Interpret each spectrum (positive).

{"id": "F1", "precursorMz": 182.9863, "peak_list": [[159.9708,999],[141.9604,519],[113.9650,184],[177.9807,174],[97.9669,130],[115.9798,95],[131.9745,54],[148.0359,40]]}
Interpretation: Likely inorganic or metal-containing ion. Observed at 0.7 min.

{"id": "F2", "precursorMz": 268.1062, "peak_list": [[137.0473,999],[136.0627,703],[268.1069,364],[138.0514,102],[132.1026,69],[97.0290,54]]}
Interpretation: [M+H]+ of C10H13N5O4; a weak lead is Adenosine, Nc1ncnc2c1ncn2C1OC(CO)C(O)C1O or something close to it. Class: Purine nucleosides. This scan alone may not settle the call. Observed at 0.4 min.
Structure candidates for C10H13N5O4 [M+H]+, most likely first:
Adenosine, Nc1ncnc2c1ncn2C1OC(CO)C(O)C1O (0.26)
2-(6-aminopurin-9-yl)-5-methoxyoxolane-3,4-diol, COC1OC(n2cnc3c(N)ncnc32)C(O)C1O (0.07)
none of these (0.67)
Peak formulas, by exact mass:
97.0290 = C5H5O2+ loss of C5H9N5O2
136.0627 = C5H6N5+ loss of C5H8O4
137.0473 = C5H5N4O+ loss of C5H9NO3
268.1069 = C10H14N5O4+ precursor

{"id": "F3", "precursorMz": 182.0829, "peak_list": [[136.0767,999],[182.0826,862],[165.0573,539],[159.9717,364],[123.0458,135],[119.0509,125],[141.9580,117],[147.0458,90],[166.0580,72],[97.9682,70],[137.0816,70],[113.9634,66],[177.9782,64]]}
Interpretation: [M+H]+ of C9H11NO3, probably Tyrosine, NC(Cc1ccc(O)cc1)C(=O)O. Class: Carboxylic acids and derivatives. This scan alone may not settle the call. Observed at 0.6 min.
Structure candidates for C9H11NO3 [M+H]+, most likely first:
Tyrosine, NC(Cc1ccc(O)cc1)C(=O)O (0.86)
none of these (0.14)
Peak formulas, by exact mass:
119.0509 = C8H7O+ loss of CH5NO2
123.0458 = C7H7O2+ loss of C2H5NO
136.0767 = C8H10NO+ tyrosine immonium
147.0458 = C9H7O2+ loss of H2O + NH3
182.0826 = C9H12NO3+ precursor

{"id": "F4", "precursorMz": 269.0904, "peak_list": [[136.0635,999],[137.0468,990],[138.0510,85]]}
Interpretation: [M+H]+ of C10H12N4O5, probably Inosine, O=c1nc[nH]c2c1ncn2C1OC(CO)C(O)C1O. Class: Purine nucleosides. Observed at 0.9 min.
Structure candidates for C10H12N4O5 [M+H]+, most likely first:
Inosine, O=c1nc[nH]c2c1ncn2C1OC(CO)C(O)C1O (0.90)
none of these (0.10)
Peak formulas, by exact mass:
137.0468 = C5H5N4O+ from *n1cnc2c(=O)nc[nH]c21

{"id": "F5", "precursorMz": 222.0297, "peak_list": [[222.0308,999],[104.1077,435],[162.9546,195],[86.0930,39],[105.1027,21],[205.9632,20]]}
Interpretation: [M+K]+ of C5H14NO4P, probably Phosphocholine, C[N+](C)(C)CCOP(=O)([O-])O. Observed at 0.3 min.
Structure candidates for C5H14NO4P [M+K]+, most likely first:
Phosphocholine, C[N+](C)(C)CCOP(=O)([O-])O (0.77)
none of these (0.23)
Peak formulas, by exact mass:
104.1077 = C5H14NO+ choline
162.9546 = C2H5KO4P+ loss of C3H9N
222.0308 = C5H14KNO4P+ precursor

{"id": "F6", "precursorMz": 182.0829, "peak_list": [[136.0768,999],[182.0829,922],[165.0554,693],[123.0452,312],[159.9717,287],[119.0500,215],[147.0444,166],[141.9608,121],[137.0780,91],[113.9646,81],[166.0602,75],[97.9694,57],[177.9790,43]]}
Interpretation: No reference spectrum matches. Tentative formulas, best first: C9H12NO3+ 0.87. The first would be C9H11NO3 as [M+H]+. Under C9H12NO3+: assigned ions: 165.0554 C9H9O3+, 147.0444 C9H7O2+, 136.0768 C8H10NO+, 123.0452 C7H7O2+, 119.0500 C8H7O+. Mass differences fit NH3 to 165.0554, H2O + NH3 to 147.0444, CH2O2 to 136.0768. Observed at 0.5 min.

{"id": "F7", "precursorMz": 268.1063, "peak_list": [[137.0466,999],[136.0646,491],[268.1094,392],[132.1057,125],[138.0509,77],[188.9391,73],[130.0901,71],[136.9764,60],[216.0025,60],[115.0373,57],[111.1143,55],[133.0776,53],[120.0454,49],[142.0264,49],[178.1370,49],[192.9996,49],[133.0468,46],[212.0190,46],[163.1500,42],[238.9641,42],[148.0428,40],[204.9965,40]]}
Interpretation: Likely formula C10H13N5O4 ([M+H]+, ion C10H14N5O4+). Observed at 0.4 min.
Peak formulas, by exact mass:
120.0454 = C7H6NO+ loss of C3H8N4O3
133.0776 = C8H9N2+ loss of C2H5N3O4
137.0466 = C5H5N4O+ loss of C5H9NO3
142.0264 = C4H4N3O3+ loss of C6H10N2O

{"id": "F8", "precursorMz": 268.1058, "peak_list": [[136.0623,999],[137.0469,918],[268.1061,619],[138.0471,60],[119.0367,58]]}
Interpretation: [M+H]+ of C10H13N5O4, probably Adenosine, Nc1ncnc2c1ncn2C1OC(CO)C(O)C1O. Class: Purine nucleosides. Observed at 0.8 min.
Structure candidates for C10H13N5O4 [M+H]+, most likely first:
Adenosine, Nc1ncnc2c1ncn2C1OC(CO)C(O)C1O (0.80)
none of these (0.20)
Peak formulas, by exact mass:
119.0367 = C5H3N4+ loss of C5H11NO4
136.0623 = C5H6N5+ protonated adenine
137.0469 = C5H5N4O+ loss of C5H9NO3
268.1061 = C10H14N5O4+ precursor

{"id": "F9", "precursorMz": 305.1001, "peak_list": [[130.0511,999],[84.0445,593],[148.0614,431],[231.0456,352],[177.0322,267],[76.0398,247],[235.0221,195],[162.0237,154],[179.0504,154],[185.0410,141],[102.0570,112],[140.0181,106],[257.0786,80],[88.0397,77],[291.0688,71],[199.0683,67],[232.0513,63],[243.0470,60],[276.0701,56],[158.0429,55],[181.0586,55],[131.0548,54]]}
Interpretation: Likely formula C11H16N2O8 ([M+H]+, ion C11H17N2O8+). Observed at 0.6 min.
Structure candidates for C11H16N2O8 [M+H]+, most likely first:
spaglumic acid, CC(=O)NC(CC(=O)O)C(=O)NC(CCC(=O)O)C(=O)O (0.13)
CC(=O)NC(CC(=O)NC(CCC(=O)O)C(=O)O)C(=O)O (0.08)
none of these (0.79)
Peak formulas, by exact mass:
76.0398 = C2H6NO2+
84.0445 = C4H6NO+
88.0397 = C3H6NO2+
102.0570 = C4H8NO2+
130.0511 = C5H8NO3+ loss of C6H9NO5
140.0181 = C2H6NO6+ loss of C9H11NO2
148.0614 = C5H10NO4+ loss of C6H7NO4
177.0322 = C8H5N2O3+ loss of C3H12O5
185.0410 = C3H9N2O7+ loss of C8H8O
235.0221 = C6H7N2O8+ loss of C5H10
257.0786 = C10H13N2O6+ loss of CH4O2
276.0701 = C10H14NO8+ loss of CH3N

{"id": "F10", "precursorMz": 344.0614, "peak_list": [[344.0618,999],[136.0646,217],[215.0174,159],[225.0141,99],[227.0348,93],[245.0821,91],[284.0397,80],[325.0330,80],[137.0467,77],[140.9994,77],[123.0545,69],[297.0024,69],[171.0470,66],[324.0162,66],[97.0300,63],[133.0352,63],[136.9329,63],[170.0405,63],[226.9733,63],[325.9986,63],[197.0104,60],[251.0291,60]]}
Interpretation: Best ion formula, uncertain: C11H15NNaO10+. This scan alone may not settle the call. Observed at 0.4 min.

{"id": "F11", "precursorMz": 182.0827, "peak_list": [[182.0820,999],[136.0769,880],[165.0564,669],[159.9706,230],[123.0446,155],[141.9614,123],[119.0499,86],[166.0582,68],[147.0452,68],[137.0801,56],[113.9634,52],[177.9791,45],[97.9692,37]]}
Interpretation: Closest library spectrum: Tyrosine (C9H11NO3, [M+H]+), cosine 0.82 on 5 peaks; too weak to name it. Tentative formulas, best first: C9H12NO3+ 0.87. The first would be C9H11NO3 as [M+H]+. Under C9H12NO3+: assigned ions: 165.0564 C9H9O3+, 147.0452 C9H7O2+, 136.0769 C8H10NO+, 123.0446 C7H7O2+, 119.0499 C8H7O+. Mass differences fit NH3 to 165.0564, CH2O2 to 136.0769. Observed at 0.6 min.

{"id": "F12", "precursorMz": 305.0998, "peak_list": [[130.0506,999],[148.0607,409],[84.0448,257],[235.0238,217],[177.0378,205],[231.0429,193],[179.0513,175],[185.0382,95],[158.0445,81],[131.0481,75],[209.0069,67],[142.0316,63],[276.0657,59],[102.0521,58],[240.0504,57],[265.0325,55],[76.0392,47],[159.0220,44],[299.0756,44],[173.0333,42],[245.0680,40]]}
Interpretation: Likely formula C11H16N2O8 ([M+H]+, ion C11H17N2O8+). Observed at 0.5 min.
Structure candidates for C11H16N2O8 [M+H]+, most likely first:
spaglumic acid, CC(=O)NC(CC(=O)O)C(=O)NC(CCC(=O)O)C(=O)O (0.13)
CC(=O)NC(CC(=O)NC(CCC(=O)O)C(=O)O)C(=O)O (0.08)
none of these (0.79)
Peak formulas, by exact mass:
76.0392 = C2H6NO2+
84.0448 = C4H6NO+
130.0506 = C5H8NO3+ loss of C6H9NO5
131.0481 = C9H7O+ loss of C2H10N2O7
148.0607 = C5H10NO4+ loss of C6H7NO4
158.0445 = C6H8NO4+ loss of C5H9NO4
240.0504 = C10H10NO6+ loss of CH7NO2
245.0680 = C10H13O7+ loss of CH4N2O

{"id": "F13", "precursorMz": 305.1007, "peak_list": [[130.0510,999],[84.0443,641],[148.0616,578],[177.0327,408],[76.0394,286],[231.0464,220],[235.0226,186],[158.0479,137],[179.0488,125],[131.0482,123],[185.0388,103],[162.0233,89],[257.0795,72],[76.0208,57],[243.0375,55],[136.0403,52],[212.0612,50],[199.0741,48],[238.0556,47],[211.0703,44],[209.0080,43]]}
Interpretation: Likely formula C11H16N2O8 ([M+H]+, ion C11H17N2O8+). Observed at 0.6 min.
Structure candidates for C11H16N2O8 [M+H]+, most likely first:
spaglumic acid, CC(=O)NC(CC(=O)O)C(=O)NC(CCC(=O)O)C(=O)O (0.13)
CC(=O)NC(CC(=O)NC(CCC(=O)O)C(=O)O)C(=O)O (0.08)
none of these (0.79)
Peak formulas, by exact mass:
76.0394 = C2H6NO2+
84.0443 = C4H6NO+
130.0510 = C5H8NO3+ loss of C6H9NO5
131.0482 = C9H7O+ loss of C2H10N2O7
136.0403 = C7H6NO2+ loss of C4H11NO6
148.0616 = C5H10NO4+ loss of C6H7NO4
199.0741 = C8H11N2O4+ loss of C3H6O4
209.0080 = C9H5O6+ loss of C2H12N2O2
211.0703 = C9H11N2O4+ loss of C2H6O4
235.0226 = C6H7N2O8+ loss of C5H10
238.0556 = C7H12NO8+ loss of C4H5N
257.0795 = C10H13N2O6+ loss of CH4O2

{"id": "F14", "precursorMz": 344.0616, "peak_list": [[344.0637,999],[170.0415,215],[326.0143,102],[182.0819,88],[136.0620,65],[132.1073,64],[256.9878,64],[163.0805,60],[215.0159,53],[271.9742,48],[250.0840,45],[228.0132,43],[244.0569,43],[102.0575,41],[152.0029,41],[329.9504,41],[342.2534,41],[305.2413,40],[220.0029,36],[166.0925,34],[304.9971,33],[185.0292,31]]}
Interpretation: Best ion formula, uncertain: C11H15NNaO10+. This scan alone may not settle the call. Observed at 0.6 min.

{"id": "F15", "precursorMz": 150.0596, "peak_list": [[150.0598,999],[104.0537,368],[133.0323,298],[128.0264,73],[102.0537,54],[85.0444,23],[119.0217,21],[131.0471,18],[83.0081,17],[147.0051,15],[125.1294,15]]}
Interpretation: [M+H]+ of C5H11NO2S, probably Methionine, CSCCC(N)C(=O)O. Class: Carboxylic acids and derivatives. This scan alone may not settle the call. Observed at 0.4 min.
Structure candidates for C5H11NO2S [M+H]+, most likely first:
Methionine, CSCCC(N)C(=O)O (0.81)
none of these (0.19)
Peak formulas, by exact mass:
102.0537 = C4H8NO2+ loss of CH4S
104.0537 = C4H10NS+ loss of CH2O2
133.0323 = C5H9O2S+ loss of NH3
150.0598 = C5H12NO2S+ precursor

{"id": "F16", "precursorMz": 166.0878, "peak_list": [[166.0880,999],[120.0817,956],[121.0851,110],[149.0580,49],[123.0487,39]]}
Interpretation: [M+H]+ of C9H11NO2; best candidate, uncertain: Phenylalanine, NC(Cc1ccccc1)C(=O)O. This scan alone may not settle the call. Observed at 0.5 min.
Structure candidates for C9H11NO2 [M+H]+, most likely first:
Phenylalanine, NC(Cc1ccccc1)C(=O)O (0.58)
none of these (0.42)
Peak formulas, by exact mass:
120.0817 = C8H10N+ loss of CH2O2
166.0880 = C9H12NO2+ precursor

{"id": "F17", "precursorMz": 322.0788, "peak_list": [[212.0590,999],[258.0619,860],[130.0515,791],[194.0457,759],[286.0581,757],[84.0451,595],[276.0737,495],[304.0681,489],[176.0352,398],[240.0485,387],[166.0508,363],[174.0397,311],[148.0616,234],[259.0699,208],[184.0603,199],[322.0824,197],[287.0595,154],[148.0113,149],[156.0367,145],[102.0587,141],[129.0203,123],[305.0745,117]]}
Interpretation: Likely formula C11H15NO10 ([M+H]+, ion C11H16NO10+). Class: Carboxylic acids and derivatives. This scan alone may not settle the call. Observed at 0.4 min.
Structure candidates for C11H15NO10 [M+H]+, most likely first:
O=C(O)CCC(NC(=O)CC(O)(CC(=O)O)C(=O)O)C(=O)O (0.17)
O=C(O)CCC(NC(=O)C(O)(CC(=O)O)CC(=O)O)C(=O)O (0.06)
none of these (0.77)
Peak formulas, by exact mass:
84.0451 = C4H6NO+
129.0203 = C5H5O4+ loss of C6H11NO6
130.0515 = C5H8NO3+ loss of C6H8O7
148.0616 = C5H10NO4+ loss of C6H6O6
166.0508 = C8H8NO3+ loss of C3H8O7
174.0397 = C6H8NO5+ loss of C5H8O5
176.0352 = C9H6NO3+ loss of C2H10O7
184.0603 = C8H10NO4+ loss of C3H6O6
194.0457 = C9H8NO4+ loss of C2H8O6
258.0619 = C10H12NO7+ loss of CH2O2 + H2O
276.0737 = C10H14NO8+ loss of CH2O2
286.0581 = C11H12NO8+ loss of 2 H2O
304.0681 = C11H14NO9+ loss of H2O

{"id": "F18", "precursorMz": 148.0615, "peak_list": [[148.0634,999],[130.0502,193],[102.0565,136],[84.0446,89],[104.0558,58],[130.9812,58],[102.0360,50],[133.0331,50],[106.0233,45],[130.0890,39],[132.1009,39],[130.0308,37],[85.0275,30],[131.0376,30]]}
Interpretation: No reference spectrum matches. No formula scored well. Mass differences fit H2O to 130.0502, CH2O2 to 102.0565, CH2O2 + H2O to 84.0446. Small ions: 102.0565 C4H8NO2+. Observed at 0.5 min.

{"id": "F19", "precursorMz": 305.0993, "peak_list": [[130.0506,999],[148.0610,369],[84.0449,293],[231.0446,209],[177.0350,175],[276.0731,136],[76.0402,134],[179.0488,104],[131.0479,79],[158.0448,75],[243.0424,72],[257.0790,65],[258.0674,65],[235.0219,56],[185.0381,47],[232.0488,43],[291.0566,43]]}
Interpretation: Likely formula C11H16N2O8 ([M+H]+, ion C11H17N2O8+). Observed at 0.6 min.
Structure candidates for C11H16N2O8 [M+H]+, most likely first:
spaglumic acid, CC(=O)NC(CC(=O)O)C(=O)NC(CCC(=O)O)C(=O)O (0.13)
CC(=O)NC(CC(=O)NC(CCC(=O)O)C(=O)O)C(=O)O (0.08)
none of these (0.79)
Peak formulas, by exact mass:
76.0402 = C2H6NO2+
84.0449 = C4H6NO+
130.0506 = C5H8NO3+ loss of C6H9NO5
131.0479 = C9H7O+ loss of C2H10N2O7
148.0610 = C5H10NO4+ loss of C6H7NO4
158.0448 = C6H8NO4+ loss of C5H9NO4
235.0219 = C6H7N2O8+ loss of C5H10
257.0790 = C10H13N2O6+ loss of CH4O2
276.0731 = C10H14NO8+ loss of CH3N

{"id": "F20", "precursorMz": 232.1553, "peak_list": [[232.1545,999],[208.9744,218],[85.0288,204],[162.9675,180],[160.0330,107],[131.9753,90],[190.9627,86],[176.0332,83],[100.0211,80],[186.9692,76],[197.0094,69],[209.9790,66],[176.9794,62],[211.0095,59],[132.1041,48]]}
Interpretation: Best ion formula, uncertain: C11H22NO4+. This scan alone may not settle the call. Observed at 0.6 min.

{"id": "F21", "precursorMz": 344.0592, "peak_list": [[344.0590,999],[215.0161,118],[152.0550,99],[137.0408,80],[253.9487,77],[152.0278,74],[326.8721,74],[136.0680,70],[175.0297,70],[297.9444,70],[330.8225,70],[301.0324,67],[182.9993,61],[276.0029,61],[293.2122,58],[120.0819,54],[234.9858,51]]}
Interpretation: Best ion formula, uncertain: C11H15NNaO10+. This scan alone may not settle the call. Observed at 0.6 min.

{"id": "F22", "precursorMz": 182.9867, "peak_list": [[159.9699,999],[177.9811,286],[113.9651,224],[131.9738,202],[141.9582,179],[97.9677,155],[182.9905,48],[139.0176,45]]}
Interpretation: Likely inorganic or metal-containing ion. Observed at 0.8 min.

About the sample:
Source: Mus musculus
Acquired on: Bruker impact HD (Q-TOF)
Preparation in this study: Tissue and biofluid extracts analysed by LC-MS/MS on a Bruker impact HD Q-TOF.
Sample: material: fetal brain; treatment: poly(I:C) (maternal immune stimulation); time: embryonic day 17.5
Data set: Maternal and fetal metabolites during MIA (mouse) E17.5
